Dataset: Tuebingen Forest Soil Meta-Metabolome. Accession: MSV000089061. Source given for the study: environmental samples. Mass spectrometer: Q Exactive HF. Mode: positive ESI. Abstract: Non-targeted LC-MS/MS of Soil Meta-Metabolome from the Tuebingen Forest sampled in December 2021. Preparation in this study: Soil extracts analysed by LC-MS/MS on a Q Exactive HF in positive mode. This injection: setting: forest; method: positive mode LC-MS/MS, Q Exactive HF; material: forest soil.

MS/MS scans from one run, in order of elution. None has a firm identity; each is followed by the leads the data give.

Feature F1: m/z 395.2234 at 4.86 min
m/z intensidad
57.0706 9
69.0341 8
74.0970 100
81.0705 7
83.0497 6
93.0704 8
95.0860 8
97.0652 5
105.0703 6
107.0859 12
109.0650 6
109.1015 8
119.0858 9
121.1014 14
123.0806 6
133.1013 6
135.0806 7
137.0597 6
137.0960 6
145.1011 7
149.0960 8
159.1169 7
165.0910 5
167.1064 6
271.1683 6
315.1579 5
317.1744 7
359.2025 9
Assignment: Tentative composition C14H31N6O7+. Another ion of the same compound would help confirm this.
Peak formulas, by exact mass: m/z 167.1064 C10H15O2+; m/z 165.0910 C10H13O2+; m/z 137.0960 C9H13O+; m/z 137.0597 C8H9O2+; m/z 119.0858 C9H11+; m/z 109.1015 C8H13+; m/z 109.0650 C7H9O+; m/z 107.0859 C8H11+; m/z 105.0703 C8H9+; m/z 97.0652 C6H9O+; m/z 95.0860 C7H11+; m/z 93.0704 C7H9+; m/z 83.0497 C5H7O+; m/z 81.0705 C6H9+; m/z 74.0970 C4H12N+; m/z 69.0341 C4H5O+; m/z 57.0706 C4H9+

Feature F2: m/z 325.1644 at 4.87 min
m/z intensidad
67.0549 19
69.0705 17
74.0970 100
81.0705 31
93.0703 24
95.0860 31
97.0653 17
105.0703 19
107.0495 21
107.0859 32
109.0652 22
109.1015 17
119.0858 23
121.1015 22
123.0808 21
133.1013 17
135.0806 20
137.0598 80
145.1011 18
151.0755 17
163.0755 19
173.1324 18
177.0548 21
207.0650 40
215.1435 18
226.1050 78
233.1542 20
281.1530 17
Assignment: Tentative composition C17H25O6+.
Peak formulas, by exact mass: m/z 233.1542 C15H21O2+ (C2H4O4 lost); m/z 215.1435 C15H19O+ (C2H6O5 lost); m/z 207.0650 C11H11O4+ (C6H14O2 lost); m/z 177.0548 C10H9O3+ (C7H16O3 lost); m/z 173.1324 C13H17+ (C4H8O6 lost); m/z 163.0755 C10H11O2+ (C7H14O4 lost); m/z 151.0755 C9H11O2+ (C8H14O4 lost); m/z 137.0598 C8H9O2+ (C9H16O4 lost); m/z 119.0858 C9H11+; m/z 109.1015 C8H13+; m/z 109.0652 C7H9O+; m/z 107.0859 C8H11+; m/z 107.0495 C7H7O+; m/z 105.0703 C8H9+; m/z 97.0653 C6H9O+; m/z 95.0860 C7H11+; m/z 93.0703 C7H9+; m/z 81.0705 C6H9+; m/z 69.0705 C5H9+; m/z 67.0549 C5H7+

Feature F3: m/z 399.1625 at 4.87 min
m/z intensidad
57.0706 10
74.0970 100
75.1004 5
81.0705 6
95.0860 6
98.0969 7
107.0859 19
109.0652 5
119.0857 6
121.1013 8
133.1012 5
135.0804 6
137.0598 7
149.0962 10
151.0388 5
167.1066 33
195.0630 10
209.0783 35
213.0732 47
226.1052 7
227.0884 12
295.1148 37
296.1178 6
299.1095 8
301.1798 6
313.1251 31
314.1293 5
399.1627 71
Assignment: Tentative composition C17H28NaO9+. Another ion of the same compound would help confirm this.

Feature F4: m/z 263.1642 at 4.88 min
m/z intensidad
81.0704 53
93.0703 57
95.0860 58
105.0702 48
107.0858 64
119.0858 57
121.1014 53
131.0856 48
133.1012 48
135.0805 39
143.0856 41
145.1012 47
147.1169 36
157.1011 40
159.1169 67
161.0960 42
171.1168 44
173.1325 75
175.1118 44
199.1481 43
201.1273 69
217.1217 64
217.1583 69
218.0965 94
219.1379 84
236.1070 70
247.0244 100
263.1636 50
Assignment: C16H23O3+; most likely C16H22O3 as [M+H]+. No structure assigned.
Peak formulas, by exact mass: m/z 263.1636 C16H23O3+ precursor; m/z 219.1379 C14H19O2+ (C2H4O lost); m/z 217.1583 C15H21O+ (CH2O2 lost); m/z 201.1273 C14H17O+ (C2H6O2 lost); m/z 199.1481 C15H19+ (CH2O2 + H2O lost); m/z 175.1118 C12H15O+ (C4H8O2 lost); m/z 173.1325 C13H17+ (C3H6O3 lost); m/z 171.1168 C13H15+ (C3H8O3 lost); m/z 161.0960 C11H13O+ (C5H10O2 lost); m/z 157.1011 C12H13+ (C4H10O3 lost); m/z 147.1169 C11H15+ (C5H8O3 lost); m/z 143.0856 C11H11+ (C5H12O3 lost); m/z 119.0858 C9H11+ (C7H12O3 lost); m/z 107.0858 C8H11+ (C8H12O3 lost); m/z 105.0702 C8H9+ (C8H14O3 lost); m/z 95.0860 C7H11+ (C9H12O3 lost); m/z 93.0703 C7H9+ (C9H14O3 lost); m/z 81.0704 C6H9+ (C10H14O3 lost)

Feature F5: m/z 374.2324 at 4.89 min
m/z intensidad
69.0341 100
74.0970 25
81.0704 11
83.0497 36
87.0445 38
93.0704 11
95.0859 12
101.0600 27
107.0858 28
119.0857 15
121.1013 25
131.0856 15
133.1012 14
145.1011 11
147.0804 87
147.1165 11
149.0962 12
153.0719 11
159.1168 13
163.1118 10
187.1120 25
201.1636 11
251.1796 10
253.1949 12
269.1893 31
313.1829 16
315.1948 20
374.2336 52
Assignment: C22H32NO4+; most likely C22H31NO4 as [M+H]+. No structure assigned.
Peak formulas, by exact mass: m/z 374.2336 C22H32NO4+ precursor; m/z 253.1949 C19H25+ (C3H7NO4 lost); m/z 251.1796 C19H23+ (C3H9NO4 lost); m/z 201.1636 C15H21+ (C7H11NO4 lost); m/z 187.1120 C13H15O+ (C9H17NO3 lost); m/z 163.1118 C11H15O+; m/z 147.1165 C11H15+; m/z 119.0857 C9H11+; m/z 107.0858 C8H11+; m/z 101.0600 C5H9O2+; m/z 95.0859 C7H11+; m/z 93.0704 C7H9+; m/z 87.0445 C4H7O2+; m/z 83.0497 C5H7O+; m/z 81.0704 C6H9+; m/z 74.0970 C4H12N+; m/z 69.0341 C4H5O+

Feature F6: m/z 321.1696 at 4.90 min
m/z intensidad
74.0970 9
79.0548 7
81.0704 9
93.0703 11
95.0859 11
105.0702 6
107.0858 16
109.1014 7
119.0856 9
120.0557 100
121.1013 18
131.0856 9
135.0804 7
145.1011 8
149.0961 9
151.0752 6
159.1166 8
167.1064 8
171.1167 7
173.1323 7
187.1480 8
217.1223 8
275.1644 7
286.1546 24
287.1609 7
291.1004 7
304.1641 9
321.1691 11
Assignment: Tentative composition C18H25O5+.

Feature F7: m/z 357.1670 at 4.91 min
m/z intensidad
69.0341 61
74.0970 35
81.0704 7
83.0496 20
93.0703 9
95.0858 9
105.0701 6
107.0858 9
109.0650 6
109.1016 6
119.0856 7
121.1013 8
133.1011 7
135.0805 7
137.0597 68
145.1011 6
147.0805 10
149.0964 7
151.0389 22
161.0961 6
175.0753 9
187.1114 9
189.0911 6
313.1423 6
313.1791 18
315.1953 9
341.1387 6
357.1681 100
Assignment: Tentative composition C19H26NaO5+.
Peak formulas, by exact mass: m/z 357.1681 C19H26NaO5+ precursor; m/z 313.1791 C18H26NaO3+ (CO2 lost); m/z 313.1423 C17H22NaO4+ (C2H4O lost); m/z 189.0911 C12H13O2+ (C7H13NaO3 lost); m/z 187.1114 C13H15O+ (C6H11NaO4 lost); m/z 175.0753 C11H11O2+ (C8H15NaO3 lost); m/z 161.0961 C11H13O+ (C8H13NaO4 lost); m/z 151.0389 C8H7O3+; m/z 137.0597 C8H9O2+; m/z 119.0856 C9H11+; m/z 109.1016 C8H13+; m/z 109.0650 C7H9O+; m/z 107.0858 C8H11+; m/z 105.0701 C8H9+; m/z 95.0858 C7H11+; m/z 93.0703 C7H9+; m/z 83.0496 C5H7O+; m/z 81.0704 C6H9+; m/z 69.0341 C4H5O+

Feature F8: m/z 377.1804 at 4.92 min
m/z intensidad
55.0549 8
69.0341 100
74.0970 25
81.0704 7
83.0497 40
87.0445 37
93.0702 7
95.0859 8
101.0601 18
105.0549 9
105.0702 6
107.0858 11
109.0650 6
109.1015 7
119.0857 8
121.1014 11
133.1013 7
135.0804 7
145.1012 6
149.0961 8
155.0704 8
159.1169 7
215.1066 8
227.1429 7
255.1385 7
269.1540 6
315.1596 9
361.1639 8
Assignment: Tentative composition C17H29O9+.
Peak formulas, by exact mass: m/z 227.1429 C16H19O+ (CH10O8 lost); m/z 215.1066 C14H15O2+ (C3H14O7 lost); m/z 155.0704 C8H11O3+; m/z 119.0857 C9H11+; m/z 109.1015 C8H13+; m/z 109.0650 C7H9O+; m/z 107.0858 C8H11+; m/z 105.0702 C8H9+; m/z 105.0549 C4H9O3+; m/z 101.0601 C5H9O2+; m/z 95.0859 C7H11+; m/z 93.0702 C7H9+; m/z 87.0445 C4H7O2+; m/z 83.0497 C5H7O+; m/z 81.0704 C6H9+; m/z 69.0341 C4H5O+; m/z 55.0549 C4H7+

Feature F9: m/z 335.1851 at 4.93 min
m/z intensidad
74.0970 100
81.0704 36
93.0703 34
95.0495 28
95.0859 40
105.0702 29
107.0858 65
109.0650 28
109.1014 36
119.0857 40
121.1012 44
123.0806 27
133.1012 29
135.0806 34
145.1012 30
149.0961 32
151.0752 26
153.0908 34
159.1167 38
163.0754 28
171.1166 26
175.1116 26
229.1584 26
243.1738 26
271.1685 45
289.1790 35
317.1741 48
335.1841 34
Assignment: Composition C19H27O5+; not identified further.
Peak formulas, by exact mass: m/z 335.1841 C19H27O5+ precursor; m/z 229.1584 C16H21O+ (C3H6O4 lost); m/z 175.1116 C12H15O+ (C7H12O4 lost); m/z 171.1166 C13H15+ (C6H12O5 lost); m/z 163.0754 C10H11O2+ (C9H16O3 lost); m/z 153.0908 C9H13O2+ (C10H14O3 lost); m/z 151.0752 C9H11O2+ (C10H16O3 lost); m/z 119.0857 C9H11+; m/z 109.1014 C8H13+; m/z 109.0650 C7H9O+; m/z 107.0858 C8H11+; m/z 105.0702 C8H9+; m/z 95.0859 C7H11+; m/z 95.0495 C6H7O+; m/z 93.0703 C7H9+; m/z 81.0704 C6H9+

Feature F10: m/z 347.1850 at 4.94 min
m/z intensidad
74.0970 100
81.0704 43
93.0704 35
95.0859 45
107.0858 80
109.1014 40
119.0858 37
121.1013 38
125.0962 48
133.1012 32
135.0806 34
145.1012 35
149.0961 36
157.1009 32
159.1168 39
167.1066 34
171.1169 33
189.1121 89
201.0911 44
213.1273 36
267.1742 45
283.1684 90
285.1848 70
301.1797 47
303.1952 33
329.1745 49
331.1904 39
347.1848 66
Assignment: Composition C20H27O5+; not identified further.
Peak formulas, by exact mass: m/z 347.1848 C20H27O5+ precursor; m/z 329.1745 C20H25O4+ (H2O lost); m/z 303.1952 C19H27O3+ (CO2 lost); m/z 301.1797 C19H25O3+ (CH2O2 lost); m/z 285.1848 C19H25O2+ (CH2O3 lost); m/z 267.1742 C19H23O+ (CH4O4 lost); m/z 213.1273 C15H17O+ (C5H10O4 lost); m/z 201.0911 C13H13O2+ (C7H14O3 lost); m/z 189.1121 C9H17O4+ (C11H10O lost); m/z 171.1169 C13H15+ (C7H12O5 lost); m/z 167.1066 C10H15O2+ (C10H12O3 lost); m/z 157.1009 C12H13+ (C8H14O5 lost); m/z 125.0962 C8H13O+; m/z 119.0858 C9H11+; m/z 109.1014 C8H13+; m/z 107.0858 C8H11+; m/z 95.0859 C7H11+; m/z 93.0704 C7H9+; m/z 81.0704 C6H9+

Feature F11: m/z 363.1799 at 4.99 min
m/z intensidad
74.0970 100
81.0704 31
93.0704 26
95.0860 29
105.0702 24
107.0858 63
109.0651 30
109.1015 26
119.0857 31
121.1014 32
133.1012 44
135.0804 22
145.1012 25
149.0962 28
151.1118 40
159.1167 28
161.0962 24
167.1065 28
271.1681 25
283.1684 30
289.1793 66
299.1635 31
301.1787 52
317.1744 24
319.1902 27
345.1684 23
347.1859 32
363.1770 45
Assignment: Composition C20H27O6+; not identified further.
Peak formulas, by exact mass: m/z 363.1770 C20H27O6+ precursor; m/z 319.1902 C19H27O4+ (CO2 lost); m/z 167.1065 C10H15O2+ (C10H12O4 lost); m/z 161.0962 C11H13O+; m/z 151.1118 C10H15O+; m/z 119.0857 C9H11+; m/z 109.1015 C8H13+; m/z 109.0651 C7H9O+; m/z 107.0858 C8H11+; m/z 105.0702 C8H9+; m/z 95.0860 C7H11+; m/z 93.0704 C7H9+; m/z 81.0704 C6H9+

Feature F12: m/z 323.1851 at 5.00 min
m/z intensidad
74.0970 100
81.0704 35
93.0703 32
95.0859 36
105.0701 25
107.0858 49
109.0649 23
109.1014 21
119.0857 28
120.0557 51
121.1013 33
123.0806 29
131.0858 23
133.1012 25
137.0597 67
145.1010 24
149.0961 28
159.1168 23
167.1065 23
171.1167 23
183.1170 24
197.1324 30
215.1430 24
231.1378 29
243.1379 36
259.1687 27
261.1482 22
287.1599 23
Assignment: C18H27O5+; most likely C18H26O5 as [M+H]+. No structure assigned.
Peak formulas, by exact mass: m/z 261.1482 C16H21O3+ (C2H6O2 lost); m/z 243.1379 C16H19O2+ (C2H8O3 lost); m/z 231.1378 C15H19O2+ (C3H8O3 lost); m/z 215.1430 C15H19O+ (C3H8O4 lost); m/z 197.1324 C15H17+ (C3H10O5 lost); m/z 171.1167 C13H15+ (C5H12O5 lost); m/z 167.1065 C10H15O2+ (C8H12O3 lost); m/z 137.0597 C8H9O2+ (C10H18O3 lost); m/z 119.0857 C9H11+; m/z 109.1014 C8H13+; m/z 109.0649 C7H9O+; m/z 107.0858 C8H11+; m/z 105.0701 C8H9+; m/z 95.0859 C7H11+; m/z 93.0703 C7H9+; m/z 81.0704 C6H9+

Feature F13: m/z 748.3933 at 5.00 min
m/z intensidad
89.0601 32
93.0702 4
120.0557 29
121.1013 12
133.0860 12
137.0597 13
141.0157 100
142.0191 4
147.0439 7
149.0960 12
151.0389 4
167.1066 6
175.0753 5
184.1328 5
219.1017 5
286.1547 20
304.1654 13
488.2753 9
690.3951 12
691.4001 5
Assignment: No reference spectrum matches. Formula: undetermined. By mass alone: 120.0557 C6H6N3+, 89.0601 C4H9O2+. Possible markers: 89.0601 (polyethylene glycol unit).

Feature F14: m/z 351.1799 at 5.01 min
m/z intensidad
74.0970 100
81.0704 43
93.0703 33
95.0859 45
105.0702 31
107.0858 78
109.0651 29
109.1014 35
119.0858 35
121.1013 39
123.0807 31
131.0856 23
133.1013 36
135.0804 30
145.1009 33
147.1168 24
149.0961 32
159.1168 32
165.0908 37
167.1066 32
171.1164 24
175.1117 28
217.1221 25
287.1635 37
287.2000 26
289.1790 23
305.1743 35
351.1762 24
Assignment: C19H27O6+; most likely C19H26O6 as [M+H]+. No structure assigned.
Peak formulas, by exact mass: m/z 217.1221 C14H17O2+ (C5H10O4 lost); m/z 175.1117 C12H15O+ (C7H12O5 lost); m/z 171.1164 C13H15+ (C6H12O6 lost); m/z 167.1066 C10H15O2+ (C9H12O4 lost); m/z 165.0908 C10H13O2+ (C9H14O4 lost); m/z 147.1168 C11H15+; m/z 119.0858 C9H11+; m/z 109.1014 C8H13+; m/z 109.0651 C7H9O+; m/z 107.0858 C8H11+; m/z 105.0702 C8H9+; m/z 95.0859 C7H11+; m/z 93.0703 C7H9+; m/z 81.0704 C6H9+

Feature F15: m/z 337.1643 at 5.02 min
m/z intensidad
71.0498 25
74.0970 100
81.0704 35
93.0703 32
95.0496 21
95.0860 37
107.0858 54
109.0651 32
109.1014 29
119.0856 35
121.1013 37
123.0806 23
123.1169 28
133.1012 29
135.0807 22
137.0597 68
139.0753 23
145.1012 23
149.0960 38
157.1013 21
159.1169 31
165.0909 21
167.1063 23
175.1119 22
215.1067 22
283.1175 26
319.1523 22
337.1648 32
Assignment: C18H25O6+; most likely C18H24O6 as [M+H]+. No structure assigned.
Peak formulas, by exact mass: m/z 337.1648 C18H25O6+ precursor; m/z 283.1175 C14H19O6+ (C4H6 lost); m/z 215.1067 C14H15O2+ (C4H10O4 lost); m/z 175.1119 C12H15O+ (C6H10O5 lost); m/z 167.1063 C10H15O2+ (C8H10O4 lost); m/z 165.0909 C10H13O2+ (C8H12O4 lost); m/z 157.1013 C12H13+ (C6H12O6 lost); m/z 139.0753 C8H11O2+ (C10H14O4 lost); m/z 137.0597 C8H9O2+; m/z 123.1169 C9H15+; m/z 119.0856 C9H11+; m/z 109.1014 C8H13+; m/z 109.0651 C7H9O+; m/z 107.0858 C8H11+; m/z 95.0860 C7H11+; m/z 95.0496 C6H7O+; m/z 93.0703 C7H9+; m/z 81.0704 C6H9+; m/z 71.0498 C4H7O+
